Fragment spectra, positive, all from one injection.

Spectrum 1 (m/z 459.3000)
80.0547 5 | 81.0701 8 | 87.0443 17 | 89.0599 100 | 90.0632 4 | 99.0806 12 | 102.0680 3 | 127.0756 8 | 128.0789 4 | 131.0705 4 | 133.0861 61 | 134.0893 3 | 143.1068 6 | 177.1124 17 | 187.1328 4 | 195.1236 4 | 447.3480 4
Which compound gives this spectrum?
Fragments with one fitting formula: 143.1068 C8H15O2+, 133.0861 C6H13O3+, 127.0756 C7H11O2+, 99.0806 C6H11O+, 89.0599 C4H9O2+, 87.0443 C4H7O2+, 81.0701 C6H9+. Often a marker: 133.0861 (polyethylene glycol unit), 89.0599 (polyethylene glycol unit); isomers are possible. Formula: undetermined. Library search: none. Retention 6.1 min.

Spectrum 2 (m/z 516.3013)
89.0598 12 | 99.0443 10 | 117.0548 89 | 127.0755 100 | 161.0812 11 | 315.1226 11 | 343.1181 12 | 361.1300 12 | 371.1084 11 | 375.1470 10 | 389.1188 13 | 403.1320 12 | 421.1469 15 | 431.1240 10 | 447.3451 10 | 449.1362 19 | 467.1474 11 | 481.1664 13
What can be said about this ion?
Ion C22H46NO12+, likely [M+NH4]+ of C22H42O12; structure open. This scan alone may not settle the call. Confidence 0.85. Retention 6.1 min.
Peaks:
- 161.0812 C7H13O4+
- 127.0755 C7H11O2+
- 117.0548 C5H9O3+
- 99.0443 C5H7O2+
- 89.0598 C4H9O2+
Ranked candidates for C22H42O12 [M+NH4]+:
- CCOC(=O)CCOCCOCCOCCOCCOCCOCCOCCOCC(=O)OC (5%)
- COC(=O)COCCOCCOCCOCCOCCOCCOCCOCCOCC(C)=O (in silico) (4%)
- COC(=O)CCCOCCOCCOCCOCCOCCOCCOCCOCC(=O)OC (in silico) (3%)
- not listed (88%)

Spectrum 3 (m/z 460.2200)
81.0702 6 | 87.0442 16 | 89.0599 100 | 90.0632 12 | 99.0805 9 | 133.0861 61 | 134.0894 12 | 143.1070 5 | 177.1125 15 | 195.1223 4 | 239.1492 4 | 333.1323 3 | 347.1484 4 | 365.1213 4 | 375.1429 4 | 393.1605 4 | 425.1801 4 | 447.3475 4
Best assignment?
Ion C21H34NO10+, likely [M+NH4]+ of C21H30O10; structure open. Confidence 0.71. Retention 6.1 min.
Peaks:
- 239.1492 C10H23O6+
- 177.1125 C8H17O4+
- 143.1070 C8H15O2+
- 133.0861 C6H13O3+
- 99.0805 C6H11O+
- 89.0599 C4H9O2+
- 87.0442 C4H7O2+
- 81.0702 C6H9+

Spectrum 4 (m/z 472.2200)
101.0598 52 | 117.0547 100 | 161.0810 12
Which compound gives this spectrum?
Ion C22H34NO10+, likely [M+NH4]+ of C22H30O10; structure open. This scan alone may not settle the call. Confidence 0.73. Retention 6.1 min.
Peaks:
- 161.0810 C7H13O4+
- 117.0547 C5H9O3+
- 101.0598 C5H9O2+

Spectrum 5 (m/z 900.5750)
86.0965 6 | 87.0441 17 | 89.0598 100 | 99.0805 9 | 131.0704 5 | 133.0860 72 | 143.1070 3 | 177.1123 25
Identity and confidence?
Ion formula probably C40H86NO20+. Confidence 0.51. Retention 6.1 min.
Peaks:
- 177.1123 C8H17O4+
- 133.0860 C6H13O3+
- 131.0704 C6H11O3+
- 99.0805 C6H11O+
- 89.0598 C4H9O2+
- 87.0441 C4H7O2+

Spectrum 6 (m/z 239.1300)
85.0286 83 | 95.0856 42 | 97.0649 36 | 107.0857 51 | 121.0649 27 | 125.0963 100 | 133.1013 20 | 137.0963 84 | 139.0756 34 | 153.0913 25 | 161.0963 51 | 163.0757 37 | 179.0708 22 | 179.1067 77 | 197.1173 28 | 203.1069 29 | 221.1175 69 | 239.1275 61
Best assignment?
Ion C13H19O4+, likely [M+H]+ of C13H18O4; structure open. Confidence 0.71. Retention 6.1 min.
Peaks:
- 239.1275 C13H19O4+ (precursor)
- 221.1175 C13H17O3+ (loss of H2O)
- 203.1069 C13H15O2+ (loss of 2 H2O)
- 197.1173 C11H17O3+ (loss of C2H2O)
- 179.1067 C11H15O2+ (loss of C2H4O2)
- 179.0708 C10H11O3+ (loss of C3H8O)
- 163.0757 C10H11O2+ (loss of C3H8O2)
- 161.0963 C11H13O+ (loss of C2H6O3)
- 153.0913 C9H13O2+ (loss of C4H6O2)
- 139.0756 C8H11O2+
- 137.0963 C9H13O+
- 133.1013 C10H13+
- 125.0963 C8H13O+
- 121.0649 C8H9O+
- 107.0857 C8H11+
- 97.0649 C6H9O+
- 95.0856 C7H11+
- 85.0286 C4H5O2+

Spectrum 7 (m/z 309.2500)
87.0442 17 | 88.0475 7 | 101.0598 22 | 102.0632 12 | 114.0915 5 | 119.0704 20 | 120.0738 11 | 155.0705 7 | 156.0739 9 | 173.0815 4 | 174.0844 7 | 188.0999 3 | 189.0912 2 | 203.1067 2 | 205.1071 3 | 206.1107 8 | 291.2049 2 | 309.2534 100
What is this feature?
Fragments with one fitting formula: 114.0915 C6H12NO+, 101.0598 C5H9O2+, 87.0442 C4H7O2+. Formula: undetermined. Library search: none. Retention 6.2 min.

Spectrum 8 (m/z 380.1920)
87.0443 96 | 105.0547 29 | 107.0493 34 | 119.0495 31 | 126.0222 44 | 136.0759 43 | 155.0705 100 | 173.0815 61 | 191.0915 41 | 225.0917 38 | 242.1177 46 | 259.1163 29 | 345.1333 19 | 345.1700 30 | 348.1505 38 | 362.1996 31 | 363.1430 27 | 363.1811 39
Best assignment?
The ion is C16H30NO9+. Class: Carboxylic acids and derivatives. This scan alone may not settle the call. Confidence 0.97. Retention 6.2 min.
Peaks:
- 191.0915 C8H15O5+
- 173.0815 C8H13O4+
- 155.0705 C8H11O3+
- 119.0495 C8H7O+
- 107.0493 C7H7O+
- 105.0547 C4H9O3+
- 87.0443 C4H7O2+

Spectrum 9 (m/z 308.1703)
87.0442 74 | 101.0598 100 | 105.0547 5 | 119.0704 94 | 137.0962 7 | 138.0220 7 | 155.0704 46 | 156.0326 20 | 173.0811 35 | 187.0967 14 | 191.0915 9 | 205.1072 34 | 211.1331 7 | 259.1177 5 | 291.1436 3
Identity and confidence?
Tentatively COC(=O)CC(C)OC(=O)CC(C)OC(=O)CC(C)O (C13H22O7, [M+NH4]+). Class: Carboxylic acids and derivatives. Confidence 0.51. Retention 6.2 min.
Peaks:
- 259.1177 C12H19O6+ (loss of CH7NO)
- 211.1331 C12H19O3+ (loss of CH7NO4)
- 205.1072 C9H17O5+
- 191.0915 C8H15O5+
- 187.0967 C9H15O4+
- 173.0811 C8H13O4+
- 155.0704 C8H11O3+
- 137.0962 C9H13O+
- 119.0704 C5H11O3+
- 105.0547 C4H9O3+
- 101.0598 C5H9O2+
- 87.0442 C4H7O2+
Ranked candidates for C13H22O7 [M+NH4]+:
- COC(=O)CC(C)OC(=O)CC(C)OC(=O)CC(C)O (51%)
- not listed (49%)

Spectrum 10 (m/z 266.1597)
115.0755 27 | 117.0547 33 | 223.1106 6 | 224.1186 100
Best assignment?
Fragments with one fitting formula: 117.0547 C5H9O3+, 115.0755 C6H11O2+. Formula: undetermined. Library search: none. Retention 6.3 min.

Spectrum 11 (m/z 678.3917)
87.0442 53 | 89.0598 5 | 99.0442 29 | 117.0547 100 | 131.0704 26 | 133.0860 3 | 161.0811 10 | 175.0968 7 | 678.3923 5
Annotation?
[M+NH4]+ of C29H56O16; a weak lead is COC(=O)CCOCCOCCOCCOCCOCCOCCOCCOCCOCCOCCOCCOCC(=O)OC or something close to it. Class: Carboxylic acids and derivatives. Confidence 0.50. Retention 6.3 min.
Peaks:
- 678.3923 C29H60NO16+ (precursor)
- 175.0968 C8H15O4+
- 161.0811 C7H13O4+
- 131.0704 C6H11O3+
- 117.0547 C5H9O3+
- 99.0442 C5H7O2+
- 89.0598 C4H9O2+
- 87.0442 C4H7O2+
Ranked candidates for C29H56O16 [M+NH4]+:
- COC(=O)CCOCCOCCOCCOCCOCCOCCOCCOCCOCCOCCOCCOCC(=O)OC (37%)
- COC(=O)CCOCCOCCOCCOCCOCCOCCOCCOCCOCCOCCOCCOCCC(=O)O (25%)
- CC(=O)OCCOCCOCCOCCOCCOCCOCCOCCOCCOCCOCCOCCOCCC(=O)O (7%)
- COC(=O)COCCOCCOCCOCCOCCOCCOCCOCCOCCOCCOCCOCCOC(C)=O (4%)
- not listed (27%)

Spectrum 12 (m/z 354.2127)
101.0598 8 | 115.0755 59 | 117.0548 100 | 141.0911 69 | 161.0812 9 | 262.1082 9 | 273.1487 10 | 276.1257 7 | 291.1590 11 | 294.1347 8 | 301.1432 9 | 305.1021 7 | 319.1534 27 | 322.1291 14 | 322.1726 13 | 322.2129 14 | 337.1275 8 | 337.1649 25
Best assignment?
Ion C15H32NO8+, likely [M+NH4]+ of C15H28O8; structure open. Confidence 0.87. Retention 6.3 min.
Peaks:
- 161.0812 C7H13O4+
- 141.0911 C8H13O2+
- 117.0548 C5H9O3+
- 115.0755 C6H11O2+
- 101.0598 C5H9O2+

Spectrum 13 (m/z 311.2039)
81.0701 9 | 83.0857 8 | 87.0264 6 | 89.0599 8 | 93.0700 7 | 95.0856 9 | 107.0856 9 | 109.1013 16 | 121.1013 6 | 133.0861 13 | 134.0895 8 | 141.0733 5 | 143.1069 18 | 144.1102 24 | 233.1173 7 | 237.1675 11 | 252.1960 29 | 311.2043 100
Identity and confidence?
Fragments with one fitting formula: 143.1069 C8H15O2+, 121.1013 C9H13+, 109.1013 C8H13+, 107.0856 C8H11+, 95.0856 C7H11+, 93.0700 C7H9+, 89.0599 C4H9O2+, 83.0857 C6H11+, 81.0701 C6H9+. Often a marker: 89.0599 (polyethylene glycol unit); isomers are possible. Formula: undetermined. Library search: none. Retention 6.3 min.

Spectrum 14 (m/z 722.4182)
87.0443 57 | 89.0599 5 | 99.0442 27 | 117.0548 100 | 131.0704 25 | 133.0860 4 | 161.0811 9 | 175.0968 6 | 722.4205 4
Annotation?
[M+NH4]+ of C31H60O17; a weak lead is COC(=O)CCOCCOCCOCCOCCOCCOCCOCCOCCOCCOCCOCCOCCOCC(=O)OC or something close to it. Confidence 0.51. Retention 6.4 min.
Peaks:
- 722.4205 C31H64NO17+ (precursor)
- 175.0968 C8H15O4+
- 161.0811 C7H13O4+
- 131.0704 C6H11O3+
- 117.0548 C5H9O3+
- 99.0442 C5H7O2+
- 89.0599 C4H9O2+
- 87.0443 C4H7O2+
Ranked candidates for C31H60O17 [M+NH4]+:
- COC(=O)CCOCCOCCOCCOCCOCCOCCOCCOCCOCCOCCOCCOCCOCC(=O)OC (28%)
- COC(=O)CCOCCOCCOCCOCCOCCOCCOCCOCCOCCOCCOCCOCCOCCC(=O)O (22%)
- not listed (50%)

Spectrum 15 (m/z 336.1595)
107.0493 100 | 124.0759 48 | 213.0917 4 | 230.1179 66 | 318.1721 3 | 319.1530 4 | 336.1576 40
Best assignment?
[M+H]+ of C21H21NO3; a weak lead is 2-[[bis[(2-hydroxyphenyl)methyl]amino]methyl]phenol, Oc1ccccc1CN(Cc1ccccc1O)Cc1ccccc1O or something close to it. Confidence 0.51. Retention 6.4 min.
Peaks:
- 336.1576 C21H22NO3+ (precursor)
- 230.1179 C14H16NO2+
- 213.0917 C14H13O2+
- 124.0759 C7H10NO+
- 107.0493 C7H7O+
Ranked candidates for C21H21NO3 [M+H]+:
- 2-[[bis[(2-hydroxyphenyl)methyl]amino]methyl]phenol, Oc1ccccc1CN(Cc1ccccc1O)Cc1ccccc1O (29%)
- not listed (71%)

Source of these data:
Source given for the study: environmental samples
Mass spectrometer: Q Exactive
Study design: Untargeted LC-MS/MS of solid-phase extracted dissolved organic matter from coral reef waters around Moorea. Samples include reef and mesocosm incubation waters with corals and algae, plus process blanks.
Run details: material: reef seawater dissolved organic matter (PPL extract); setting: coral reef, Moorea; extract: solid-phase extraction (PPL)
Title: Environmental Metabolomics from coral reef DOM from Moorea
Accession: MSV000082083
